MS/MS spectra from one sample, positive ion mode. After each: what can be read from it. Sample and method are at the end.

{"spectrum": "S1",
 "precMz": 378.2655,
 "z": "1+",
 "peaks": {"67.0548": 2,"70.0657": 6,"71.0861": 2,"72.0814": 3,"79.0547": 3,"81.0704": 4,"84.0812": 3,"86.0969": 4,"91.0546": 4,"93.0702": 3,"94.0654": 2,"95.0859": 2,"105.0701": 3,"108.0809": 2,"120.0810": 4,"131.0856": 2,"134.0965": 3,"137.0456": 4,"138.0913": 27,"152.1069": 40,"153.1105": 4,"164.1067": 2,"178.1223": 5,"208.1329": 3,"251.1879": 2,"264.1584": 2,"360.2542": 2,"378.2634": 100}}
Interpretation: Ranked ion formulas (unconfirmed): C22H36NO4+ (score 0.85, explains 91%). Assuming C22H36NO4+: fragment formulas: 360.2542 C22H34NO3+, 208.1329 C12H18NO2+, 178.1223 C11H16NO+, 164.1067 C10H14NO+, 152.1069 C9H14NO+, 138.0913 C8H12NO+, 134.0965 C9H12N+, 131.0856 C10H11+, 120.0810 C8H10N+, 108.0809 C7H10N+, 105.0701 C8H9+, 95.0859 C7H11+, 94.0654 C6H8N+, 93.0702 C7H9+, 91.0546 C7H7+, 86.0969 C5H12N+, 84.0812 C5H10N+, 81.0704 C6H9+, 79.0547 C6H7+, 72.0814 C4H10N+, 71.0861 C5H11+, 70.0657 C4H8N+, 67.0548 C5H7+. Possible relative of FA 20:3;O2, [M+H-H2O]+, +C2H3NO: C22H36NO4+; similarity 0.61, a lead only. RT 150 s.

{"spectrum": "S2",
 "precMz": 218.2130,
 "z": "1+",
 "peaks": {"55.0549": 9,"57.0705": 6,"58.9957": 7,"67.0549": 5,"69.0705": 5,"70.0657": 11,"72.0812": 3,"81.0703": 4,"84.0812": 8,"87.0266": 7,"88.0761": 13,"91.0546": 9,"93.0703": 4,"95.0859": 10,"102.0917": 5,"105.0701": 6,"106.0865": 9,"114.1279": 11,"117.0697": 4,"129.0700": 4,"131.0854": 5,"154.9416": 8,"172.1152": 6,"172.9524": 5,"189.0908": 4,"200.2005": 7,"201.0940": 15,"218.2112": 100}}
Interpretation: Low-mass fragments fit 114.1279 C7H16N+, 106.0865 C4H12NO2+, 102.0917 C5H12NO+, 88.0761 C4H10NO+, 72.0812 C4H10N+, 57.0705 C4H9+. RT 147 s.

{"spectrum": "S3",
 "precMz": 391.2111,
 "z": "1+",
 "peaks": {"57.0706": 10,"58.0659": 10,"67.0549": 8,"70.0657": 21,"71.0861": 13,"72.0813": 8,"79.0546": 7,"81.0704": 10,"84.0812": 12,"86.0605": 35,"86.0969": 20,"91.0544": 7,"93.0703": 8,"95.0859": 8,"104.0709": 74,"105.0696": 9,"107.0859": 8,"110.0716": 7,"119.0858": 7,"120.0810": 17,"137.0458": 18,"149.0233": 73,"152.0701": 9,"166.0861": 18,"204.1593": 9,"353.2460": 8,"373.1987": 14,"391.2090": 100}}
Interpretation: Low-mass fragments fit 120.0810 C8H10N+, 119.0858 C9H11+, 107.0859 C8H11+, 105.0696 C8H9+, 104.0709 C4H10NO2+, 95.0859 C7H11+, 93.0703 C7H9+, 91.0544 C7H7+, 86.0969 C5H12N+, 86.0605 C4H8NO+, 84.0812 C5H10N+, 81.0704 C6H9+, 79.0546 C6H7+, 72.0813 C4H10N+, 71.0861 C5H11+, 70.0657 C4H8N+, 67.0549 C5H7+, 58.0659 C3H8N+, 57.0706 C4H9+. RT 149 s.

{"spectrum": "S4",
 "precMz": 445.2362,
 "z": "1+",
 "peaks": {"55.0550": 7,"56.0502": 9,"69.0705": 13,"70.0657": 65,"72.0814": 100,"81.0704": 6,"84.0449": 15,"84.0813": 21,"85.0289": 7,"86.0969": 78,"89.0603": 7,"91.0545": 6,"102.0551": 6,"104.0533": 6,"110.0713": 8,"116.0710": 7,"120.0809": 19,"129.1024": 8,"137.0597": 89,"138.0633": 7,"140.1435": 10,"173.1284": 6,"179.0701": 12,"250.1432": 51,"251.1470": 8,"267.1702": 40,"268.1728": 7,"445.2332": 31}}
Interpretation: Tentatively JBIR-94, COc1cc(CCC(=O)NCCCCNC(=O)CCc2ccc(O)c(OC)c2)ccc1O (C24H32N2O6, [M+H]+). Class: Phenols. RT 147 s.
Chance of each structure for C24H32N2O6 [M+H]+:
- JBIR-94, COc1cc(CCC(=O)NCCCCNC(=O)CCc2ccc(O)c(OC)c2)ccc1O: 0.60
- COc1ccc(CCC(=O)NCCCCNC(=O)CCc2ccc(OC)c(O)c2)cc1O (in silico): 0.03
- other: 0.37
Peak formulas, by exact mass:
- m/z 55.0550 C4H7+
- m/z 56.0502 C3H6N+
- m/z 69.0705 C5H9+
- m/z 70.0657 C4H8N+
- m/z 72.0814 C4H10N+
- m/z 81.0704 C6H9+
- m/z 84.0449 C4H6NO+
- m/z 84.0813 C5H10N+
- m/z 85.0289 C4H5O2+
- m/z 86.0969 C5H12N+
- m/z 91.0545 C7H7+
- m/z 102.0551 C4H8NO2+
- m/z 116.0710 C5H10NO2+
- m/z 120.0809 C8H10N+
- m/z 129.1024 C6H13N2O+
- m/z 137.0597 C8H9O2+
- m/z 140.1435 C9H18N+
- m/z 173.1284 C8H17N2O2+
- m/z 179.0701 C10H11O3+
- m/z 250.1432 C14H20NO3+
- m/z 267.1702 C14H23N2O3+
- m/z 445.2332 C24H33N2O6+ precursor

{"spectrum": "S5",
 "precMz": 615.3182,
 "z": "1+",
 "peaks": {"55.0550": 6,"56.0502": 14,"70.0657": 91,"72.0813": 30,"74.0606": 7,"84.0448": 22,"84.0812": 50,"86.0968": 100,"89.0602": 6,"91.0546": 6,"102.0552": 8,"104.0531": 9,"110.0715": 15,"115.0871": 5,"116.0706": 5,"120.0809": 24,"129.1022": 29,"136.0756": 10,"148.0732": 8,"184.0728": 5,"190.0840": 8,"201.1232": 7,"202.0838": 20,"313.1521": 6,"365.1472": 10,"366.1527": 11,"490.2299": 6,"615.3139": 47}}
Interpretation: Best ion formula, uncertain: C33H44N4NaO6+. This ion alone may not settle the call. RT 149 s.
Peak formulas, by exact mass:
- m/z 55.0550 C4H7+
- m/z 56.0502 C3H6N+
- m/z 70.0657 C4H8N+
- m/z 72.0813 C4H10N+
- m/z 74.0606 C3H8NO+
- m/z 84.0448 C4H6NO+
- m/z 84.0812 C5H10N+
- m/z 86.0968 C5H12N+
- m/z 91.0546 C7H7+
- m/z 102.0552 C4H8NO2+
- m/z 110.0715 C5H8N3+
- m/z 115.0871 C5H11N2O+
- m/z 116.0706 C5H10NO2+
- m/z 120.0809 C8H10N+
- m/z 129.1022 C6H13N2O+
- m/z 136.0756 C8H10NO+
- m/z 148.0732 C7H11NNaO+
- m/z 190.0840 C9H13NNaO2+
- m/z 201.1232 C9H17N2O3+
- m/z 490.2299 C26H33N3NaO5+
- m/z 615.3139 C33H44N4NaO6+ precursor

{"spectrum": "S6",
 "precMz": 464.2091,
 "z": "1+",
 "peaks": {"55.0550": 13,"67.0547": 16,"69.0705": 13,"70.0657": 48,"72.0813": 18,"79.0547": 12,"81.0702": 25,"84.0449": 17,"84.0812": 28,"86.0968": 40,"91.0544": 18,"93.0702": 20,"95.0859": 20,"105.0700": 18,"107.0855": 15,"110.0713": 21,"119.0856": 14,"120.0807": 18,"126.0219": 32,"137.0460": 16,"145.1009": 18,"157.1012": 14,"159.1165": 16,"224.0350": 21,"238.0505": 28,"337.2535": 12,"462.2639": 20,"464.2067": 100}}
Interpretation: Low-mass fragments fit 159.1165 C12H15+, 157.1012 C12H13+, 145.1009 C11H13+, 120.0807 C8H10N+, 119.0856 C9H11+, 110.0713 C5H8N3+, 107.0855 C8H11+, 105.0700 C8H9+, 95.0859 C7H11+, 93.0702 C7H9+, 91.0544 C7H7+, 86.0968 C5H12N+, 84.0812 C5H10N+, 84.0449 C4H6NO+, 81.0702 C6H9+, 79.0547 C6H7+, 72.0813 C4H10N+, 70.0657 C4H8N+, 69.0705 C5H9+, 67.0547 C5H7+, 55.0550 C4H7+. RT 151 s.

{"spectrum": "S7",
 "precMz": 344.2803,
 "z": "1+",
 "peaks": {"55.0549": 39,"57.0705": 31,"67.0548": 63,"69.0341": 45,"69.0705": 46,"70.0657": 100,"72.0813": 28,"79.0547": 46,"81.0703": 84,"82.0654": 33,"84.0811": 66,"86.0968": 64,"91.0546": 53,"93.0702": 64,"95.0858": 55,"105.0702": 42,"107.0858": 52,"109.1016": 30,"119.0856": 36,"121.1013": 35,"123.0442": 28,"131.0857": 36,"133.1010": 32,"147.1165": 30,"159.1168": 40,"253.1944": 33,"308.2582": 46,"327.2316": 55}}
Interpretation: Best ion formula, uncertain: C19H38NO4+. RT 151 s.
Peak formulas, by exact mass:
- m/z 55.0549 C4H7+
- m/z 57.0705 C4H9+
- m/z 67.0548 C5H7+
- m/z 69.0341 C4H5O+
- m/z 69.0705 C5H9+
- m/z 79.0547 C6H7+
- m/z 81.0703 C6H9+
- m/z 91.0546 C7H7+
- m/z 93.0702 C7H9+
- m/z 95.0858 C7H11+
- m/z 105.0702 C8H9+
- m/z 107.0858 C8H11+
- m/z 109.1016 C8H13+
- m/z 119.0856 C9H11+
- m/z 121.1013 C9H13+
- m/z 123.0442 C7H7O2+
- m/z 131.0857 C10H11+
- m/z 133.1010 C10H13+
- m/z 147.1165 C11H15+
- m/z 159.1168 C12H15+
- m/z 308.2582 C19H34NO2+

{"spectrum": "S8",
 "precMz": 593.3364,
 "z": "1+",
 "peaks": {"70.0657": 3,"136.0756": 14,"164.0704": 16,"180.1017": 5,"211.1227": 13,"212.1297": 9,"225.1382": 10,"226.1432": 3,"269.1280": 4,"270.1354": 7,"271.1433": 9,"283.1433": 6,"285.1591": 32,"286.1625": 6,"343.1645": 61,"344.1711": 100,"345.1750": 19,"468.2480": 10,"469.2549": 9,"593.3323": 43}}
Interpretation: Ion C33H45N4O6+, likely [M+H]+ of C33H44N4O6; structure open. Class: Tetrapyrroles and derivatives. RT 148 s.
Chance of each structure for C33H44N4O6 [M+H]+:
- CCC1=C(C)C(=O)NC1CC1=NC(=Cc2[nH]c(CC3NC(=O)C(CC)C3C)c(C)c2CCC(=O)O)C(CCC(=O)O)=C1C (in silico): 0.12
- CCC=C(C)C(Cc1[nH]c(C=C2N=C(CC3NC(=O)C(C)=C3CC)C(C)=C2CCC(=O)O)c(CCC(=O)O)c1C)NC=O: 0.04
- other: 0.84
Peak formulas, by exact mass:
- m/z 136.0756 C8H10NO+
- m/z 164.0704 C9H10NO2+
- m/z 180.1017 C10H14NO2+
- m/z 211.1227 C14H15N2+
- m/z 212.1297 C11H18NO3+
- m/z 225.1382 C15H17N2+
- m/z 269.1280 C16H17N2O2+
- m/z 270.1354 C13H20NO5+
- m/z 271.1433 C16H19N2O2+
- m/z 283.1433 C17H19N2O2+
- m/z 285.1591 C17H21N2O2+
- m/z 343.1645 C19H23N2O4+
- m/z 344.1711 C14H24N4O6+•
- m/z 468.2480 C26H34N3O5+
- m/z 593.3323 C33H45N4O6+ precursor

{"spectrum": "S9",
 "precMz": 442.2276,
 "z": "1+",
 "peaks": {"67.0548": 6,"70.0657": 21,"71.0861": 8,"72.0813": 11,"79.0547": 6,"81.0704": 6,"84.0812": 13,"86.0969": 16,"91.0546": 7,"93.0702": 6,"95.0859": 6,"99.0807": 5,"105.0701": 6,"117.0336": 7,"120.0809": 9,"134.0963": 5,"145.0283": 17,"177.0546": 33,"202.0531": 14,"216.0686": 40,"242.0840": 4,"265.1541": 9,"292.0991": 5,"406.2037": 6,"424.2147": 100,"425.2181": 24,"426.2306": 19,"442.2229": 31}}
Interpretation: Low-mass fragments fit 120.0809 C8H10N+, 105.0701 C8H9+, 95.0859 C7H11+, 93.0702 C7H9+, 91.0546 C7H7+, 86.0969 C5H12N+, 84.0812 C5H10N+, 81.0704 C6H9+, 79.0547 C6H7+, 72.0813 C4H10N+, 71.0861 C5H11+, 70.0657 C4H8N+, 67.0548 C5H7+. Ranked ion formulas (unconfirmed): C22H36NO6S+ (score 0.23, explains 90%). RT 150 s.

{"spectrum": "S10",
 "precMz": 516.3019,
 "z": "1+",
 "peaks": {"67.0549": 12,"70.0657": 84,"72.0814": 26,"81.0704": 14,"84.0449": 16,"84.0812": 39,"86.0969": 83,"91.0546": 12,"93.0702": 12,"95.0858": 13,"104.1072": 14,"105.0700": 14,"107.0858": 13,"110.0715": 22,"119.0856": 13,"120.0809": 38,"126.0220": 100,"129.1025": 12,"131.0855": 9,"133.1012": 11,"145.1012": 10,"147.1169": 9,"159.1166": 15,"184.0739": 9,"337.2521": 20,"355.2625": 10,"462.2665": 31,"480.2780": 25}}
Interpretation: Tentatively taurohyocholic acid, CC(CCC(=O)NCCS(=O)(=O)O)C1CCC2C3C(O)C(O)C4CC(O)CCC4(C)C3CCC12C or a related isomer (C26H45NO7S, [M+H]+). Class: Steroids and steroid derivatives. RT 149 s.
Chance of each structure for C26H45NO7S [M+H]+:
- CC(CCC(=O)NCCS(=O)(=O)O)C1CCC2C3(O)CCC4CC(O)CCC4(C)C3CC(O)C12C: 0.08
- taurohyocholic acid, CC(CCC(=O)NCCS(=O)(=O)O)C1CCC2C3C(O)C(O)C4CC(O)CCC4(C)C3CCC12C: 0.03
- other: 0.89
Peak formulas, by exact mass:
- m/z 67.0549 C5H7+
- m/z 70.0657 C4H8N+
- m/z 72.0814 C4H10N+
- m/z 81.0704 C6H9+
- m/z 84.0449 C4H6NO+
- m/z 84.0812 C5H10N+
- m/z 86.0969 C5H12N+
- m/z 91.0546 C7H7+
- m/z 93.0702 C7H9+
- m/z 95.0858 C7H11+
- m/z 104.1072 C5H14NO+
- m/z 105.0700 C8H9+
- m/z 107.0858 C8H11+
- m/z 119.0856 C9H11+
- m/z 120.0809 C8H10N+
- m/z 126.0220 C2H8NO3S+
- m/z 131.0855 C10H11+
- m/z 133.1012 C10H13+
- m/z 145.1012 C11H13+
- m/z 147.1169 C11H15+
- m/z 159.1166 C12H15+
- m/z 337.2521 C24H33O+
- m/z 355.2625 C24H35O2+
- m/z 462.2665 C26H40NO4S+
- m/z 480.2780 C26H42NO5S+

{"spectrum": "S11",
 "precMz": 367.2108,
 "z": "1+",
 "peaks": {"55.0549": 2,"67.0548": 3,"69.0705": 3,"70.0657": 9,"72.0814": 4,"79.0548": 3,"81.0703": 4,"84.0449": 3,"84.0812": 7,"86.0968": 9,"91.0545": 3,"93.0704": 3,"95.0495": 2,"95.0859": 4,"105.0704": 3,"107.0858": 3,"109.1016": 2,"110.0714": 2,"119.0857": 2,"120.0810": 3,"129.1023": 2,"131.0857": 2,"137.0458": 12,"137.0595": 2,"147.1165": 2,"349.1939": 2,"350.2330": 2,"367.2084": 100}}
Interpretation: Low-mass fragments fit 147.1165 C11H15+, 131.0857 C10H11+, 120.0810 C8H10N+, 119.0857 C9H11+, 110.0714 C5H8N3+, 109.1016 C8H13+, 107.0858 C8H11+, 105.0704 C8H9+, 95.0859 C7H11+, 95.0495 C6H7O+, 93.0704 C7H9+, 91.0545 C7H7+, 86.0968 C5H12N+, 84.0812 C5H10N+, 84.0449 C4H6NO+, 81.0703 C6H9+, 79.0548 C6H7+, 72.0814 C4H10N+, 70.0657 C4H8N+, 69.0705 C5H9+, 67.0548 C5H7+, 55.0549 C4H7+. RT 148 s.

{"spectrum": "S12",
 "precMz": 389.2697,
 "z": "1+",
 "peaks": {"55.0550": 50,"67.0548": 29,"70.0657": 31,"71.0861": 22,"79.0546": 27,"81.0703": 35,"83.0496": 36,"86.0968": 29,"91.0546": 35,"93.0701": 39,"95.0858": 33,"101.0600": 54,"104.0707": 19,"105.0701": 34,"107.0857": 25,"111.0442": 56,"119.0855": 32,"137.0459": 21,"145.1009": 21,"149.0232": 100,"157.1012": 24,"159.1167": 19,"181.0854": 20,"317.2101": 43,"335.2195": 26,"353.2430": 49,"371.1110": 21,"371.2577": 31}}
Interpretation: Low-mass fragments fit 159.1167 C12H15+, 157.1012 C12H13+, 145.1009 C11H13+, 119.0855 C9H11+, 107.0857 C8H11+, 105.0701 C8H9+, 104.0707 C4H10NO2+, 101.0600 C5H9O2+, 95.0858 C7H11+, 93.0701 C7H9+, 91.0546 C7H7+, 86.0968 C5H12N+, 83.0496 C5H7O+, 81.0703 C6H9+, 79.0546 C6H7+, 71.0861 C5H11+, 70.0657 C4H8N+, 67.0548 C5H7+, 55.0550 C4H7+. RT 151 s.

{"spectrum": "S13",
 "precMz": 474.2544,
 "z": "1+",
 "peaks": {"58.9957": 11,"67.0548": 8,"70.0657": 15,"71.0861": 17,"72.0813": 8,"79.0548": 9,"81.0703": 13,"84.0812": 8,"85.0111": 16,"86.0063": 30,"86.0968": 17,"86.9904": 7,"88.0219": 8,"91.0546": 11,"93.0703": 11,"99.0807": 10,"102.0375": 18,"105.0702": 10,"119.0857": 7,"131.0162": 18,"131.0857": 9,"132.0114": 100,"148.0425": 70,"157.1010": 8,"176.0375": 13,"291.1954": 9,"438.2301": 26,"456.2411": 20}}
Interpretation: Ion C23H40NO7S+, likely [M+H]+ of C23H39NO7S; structure open. Class: Carboxylic acids and derivatives. RT 149 s.
Peak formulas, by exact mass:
- m/z 58.9957 C2H3S+
- m/z 67.0548 C5H7+
- m/z 70.0657 C4H8N+
- m/z 71.0861 C5H11+
- m/z 72.0813 C4H10N+
- m/z 79.0548 C6H7+
- m/z 81.0703 C6H9+
- m/z 84.0812 C5H10N+
- m/z 85.0111 C4H5S+
- m/z 86.0063 C3H4NS+
- m/z 86.0968 C5H12N+
- m/z 86.9904 C3H3OS+
- m/z 88.0219 C3H6NS+
- m/z 91.0546 C7H7+
- m/z 93.0703 C7H9+
- m/z 99.0807 C6H11O+
- m/z 102.0375 C4H8NS+
- m/z 105.0702 C8H9+
- m/z 119.0857 C9H11+
- m/z 131.0162 C5H7O2S+
- m/z 131.0857 C10H11+
- m/z 132.0114 C4H6NO2S+
- m/z 148.0425 C5H10NO2S+
- m/z 157.1010 C12H13+
- m/z 176.0375 C6H10NO3S+
- m/z 291.1954 C18H27O3+
- m/z 438.2301 C23H36NO5S+
- m/z 456.2411 C23H38NO6S+

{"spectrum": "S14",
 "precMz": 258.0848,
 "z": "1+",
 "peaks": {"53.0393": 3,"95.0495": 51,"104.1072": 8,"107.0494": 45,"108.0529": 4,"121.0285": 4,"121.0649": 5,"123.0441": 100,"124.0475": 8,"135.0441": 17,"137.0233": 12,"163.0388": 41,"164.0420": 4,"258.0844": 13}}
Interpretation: Tentatively Dihydrodaidzein, O=C1c2ccc(O)cc2OCC1c1ccc(O)cc1 (C15H12O4, [M+H]+). What was isolated is the M+1 isotope of that ion. RT 150 s.

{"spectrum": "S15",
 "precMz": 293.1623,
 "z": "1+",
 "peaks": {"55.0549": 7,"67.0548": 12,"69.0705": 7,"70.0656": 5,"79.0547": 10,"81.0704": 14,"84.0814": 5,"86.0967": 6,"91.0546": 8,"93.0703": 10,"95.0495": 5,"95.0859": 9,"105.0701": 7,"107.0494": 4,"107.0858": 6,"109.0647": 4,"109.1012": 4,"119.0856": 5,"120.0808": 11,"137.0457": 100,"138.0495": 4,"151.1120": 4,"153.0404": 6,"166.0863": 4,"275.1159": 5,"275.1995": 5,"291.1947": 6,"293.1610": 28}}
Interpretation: Low-mass fragments fit 120.0808 C8H10N+, 119.0856 C9H11+, 107.0858 C8H11+, 105.0701 C8H9+, 95.0859 C7H11+, 93.0703 C7H9+, 91.0546 C7H7+, 86.0967 C5H12N+, 81.0704 C6H9+, 79.0547 C6H7+, 69.0705 C5H9+, 67.0548 C5H7+, 55.0549 C4H7+. RT 148 s.

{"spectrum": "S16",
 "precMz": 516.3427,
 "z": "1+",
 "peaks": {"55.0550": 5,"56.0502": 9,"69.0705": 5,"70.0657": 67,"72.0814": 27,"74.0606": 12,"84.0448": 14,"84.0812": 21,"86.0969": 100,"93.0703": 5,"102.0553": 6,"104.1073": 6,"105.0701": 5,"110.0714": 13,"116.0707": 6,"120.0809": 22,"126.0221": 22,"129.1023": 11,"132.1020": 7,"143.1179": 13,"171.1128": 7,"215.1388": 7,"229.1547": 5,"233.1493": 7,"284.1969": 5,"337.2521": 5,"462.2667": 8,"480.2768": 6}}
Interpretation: Low-mass fragments fit 120.0809 C8H10N+, 116.0707 C5H10NO2+, 110.0714 C5H8N3+, 104.1073 C5H14NO+, 102.0553 C4H8NO2+, 86.0969 C5H12N+, 84.0812 C5H10N+, 84.0448 C4H6NO+, 74.0606 C3H8NO+, 72.0814 C4H10N+, 70.0657 C4H8N+, 69.0705 C5H9+, 56.0502 C3H6N+. Ranked ion formulas (unconfirmed): C29H46N3O5+ (score 0.14, explains 93%). RT 147 s.

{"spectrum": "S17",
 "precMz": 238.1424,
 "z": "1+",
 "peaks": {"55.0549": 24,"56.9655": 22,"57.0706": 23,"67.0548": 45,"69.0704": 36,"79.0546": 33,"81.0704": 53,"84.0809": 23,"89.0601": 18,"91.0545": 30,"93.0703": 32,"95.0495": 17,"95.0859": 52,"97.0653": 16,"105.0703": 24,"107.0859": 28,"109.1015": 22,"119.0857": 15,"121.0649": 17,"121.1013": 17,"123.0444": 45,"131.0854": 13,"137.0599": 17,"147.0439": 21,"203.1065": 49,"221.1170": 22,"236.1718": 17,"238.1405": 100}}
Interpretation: Precursor loses NH3 to 221.1170, H2O + NH3 to 203.1065. Low-mass fragments fit 131.0854 C10H11+, 123.0444 C7H7O2+, 121.1013 C9H13+, 119.0857 C9H11+, 109.1015 C8H13+, 107.0859 C8H11+, 105.0703 C8H9+, 97.0653 C6H9O+, 95.0859 C7H11+, 95.0495 C6H7O+, 93.0703 C7H9+, 91.0545 C7H7+, 89.0601 C4H9O2+, 84.0809 C5H10N+, 81.0704 C6H9+, 79.0546 C6H7+, 69.0704 C5H9+, 67.0548 C5H7+, 57.0706 C4H9+, 55.0549 C4H7+. RT 150 s.

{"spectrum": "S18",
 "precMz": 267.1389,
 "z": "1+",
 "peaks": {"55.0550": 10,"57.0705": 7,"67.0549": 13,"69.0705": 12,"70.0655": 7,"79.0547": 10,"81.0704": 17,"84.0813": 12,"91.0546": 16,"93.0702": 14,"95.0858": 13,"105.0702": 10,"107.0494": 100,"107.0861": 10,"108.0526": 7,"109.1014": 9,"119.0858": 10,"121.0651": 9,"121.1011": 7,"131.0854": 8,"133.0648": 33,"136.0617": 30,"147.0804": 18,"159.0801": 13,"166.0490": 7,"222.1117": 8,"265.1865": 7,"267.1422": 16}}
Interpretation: Low-mass fragments fit 131.0854 C10H11+, 121.1011 C9H13+, 121.0651 C8H9O+, 119.0858 C9H11+, 109.1014 C8H13+, 107.0861 C8H11+, 107.0494 C7H7O+, 105.0702 C8H9+, 95.0858 C7H11+, 93.0702 C7H9+, 91.0546 C7H7+, 84.0813 C5H10N+, 81.0704 C6H9+, 79.0547 C6H7+, 70.0655 C4H8N+, 69.0705 C5H9+, 67.0549 C5H7+, 57.0705 C4H9+, 55.0550 C4H7+. RT 150 s.

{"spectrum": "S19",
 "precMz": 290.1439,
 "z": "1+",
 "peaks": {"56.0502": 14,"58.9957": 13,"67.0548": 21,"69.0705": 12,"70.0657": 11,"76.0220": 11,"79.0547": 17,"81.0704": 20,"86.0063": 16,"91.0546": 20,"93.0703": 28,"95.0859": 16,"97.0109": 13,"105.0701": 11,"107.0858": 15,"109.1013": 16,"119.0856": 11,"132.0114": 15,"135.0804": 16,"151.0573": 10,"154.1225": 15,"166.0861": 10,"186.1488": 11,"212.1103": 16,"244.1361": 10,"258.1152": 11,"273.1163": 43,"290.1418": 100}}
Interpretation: Best ion formula, uncertain: C13H24NO4S+. RT 147 s.
Peak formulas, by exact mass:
- m/z 56.0502 C3H6N+
- m/z 58.9957 C2H3S+
- m/z 67.0548 C5H7+
- m/z 69.0705 C5H9+
- m/z 70.0657 C4H8N+
- m/z 76.0220 C2H6NS+
- m/z 79.0547 C6H7+
- m/z 81.0704 C6H9+
- m/z 86.0063 C3H4NS+
- m/z 91.0546 C7H7+
- m/z 93.0703 C7H9+
- m/z 95.0859 C7H11+
- m/z 97.0109 C5H5S+
- m/z 105.0701 C8H9+
- m/z 107.0858 C8H11+
- m/z 109.1013 C8H13+
- m/z 119.0856 C9H11+
- m/z 132.0114 C4H6NO2S+
- m/z 135.0804 C9H11O+
- m/z 151.0573 C9H11S+
- m/z 154.1225 C9H16NO+
- m/z 166.0861 C9H12NO2+
- m/z 186.1488 C10H20NO2+
- m/z 212.1103 C11H18NOS+
- m/z 244.1361 C12H22NO2S+
- m/z 258.1152 C12H20NO3S+
- m/z 273.1163 C13H21O4S+
- m/z 290.1418 C13H24NO4S+ precursor

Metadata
Instrument: Q Exactive Plus
Study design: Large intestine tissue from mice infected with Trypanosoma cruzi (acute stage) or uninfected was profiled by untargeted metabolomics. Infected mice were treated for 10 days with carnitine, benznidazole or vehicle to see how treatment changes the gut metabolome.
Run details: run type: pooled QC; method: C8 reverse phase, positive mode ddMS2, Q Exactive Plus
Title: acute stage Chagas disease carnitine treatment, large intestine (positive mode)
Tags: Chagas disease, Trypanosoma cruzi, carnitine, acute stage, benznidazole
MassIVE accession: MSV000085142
